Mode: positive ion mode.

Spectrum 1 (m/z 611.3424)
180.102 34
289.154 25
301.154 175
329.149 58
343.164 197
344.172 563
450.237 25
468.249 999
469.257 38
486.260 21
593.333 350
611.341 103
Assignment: Formula: undetermined. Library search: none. Retention 191 s.

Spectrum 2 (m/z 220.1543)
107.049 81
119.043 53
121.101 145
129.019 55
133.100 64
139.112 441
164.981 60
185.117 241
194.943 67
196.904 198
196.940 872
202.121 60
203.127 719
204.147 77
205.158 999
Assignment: Formula: undetermined. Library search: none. Retention 191 s.

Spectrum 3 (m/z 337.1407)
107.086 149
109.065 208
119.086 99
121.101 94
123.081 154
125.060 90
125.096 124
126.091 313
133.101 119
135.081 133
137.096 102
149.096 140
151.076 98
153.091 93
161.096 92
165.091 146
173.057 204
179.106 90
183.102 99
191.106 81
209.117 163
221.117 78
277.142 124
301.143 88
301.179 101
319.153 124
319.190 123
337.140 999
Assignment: Low-mass fragments fit 165.091 C10H13O2+, 151.076 C9H11O2+, 149.096 C10H13O+, 137.096 C9H13O+, 135.081 C9H11O+, 133.101 C10H13+, 126.091 C7H12NO+, 125.096 C8H13O+, 125.060 C7H9O2+, 123.081 C8H11O+, 119.086 C9H11+, 109.065 C7H9O+, 107.086 C8H11+. Formula: undetermined. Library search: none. Retention 199 s.

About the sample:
Organisms in the study include: Homo sapiens, Felis catus
Acquired on: qExactive
Preparation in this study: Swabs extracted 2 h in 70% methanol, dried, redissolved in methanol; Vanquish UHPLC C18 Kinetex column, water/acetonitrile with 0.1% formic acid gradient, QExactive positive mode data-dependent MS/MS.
Extract: 70% methanol swab extract
Method: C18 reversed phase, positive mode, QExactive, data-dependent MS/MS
Project: Fermentation Festival Samples GNPS
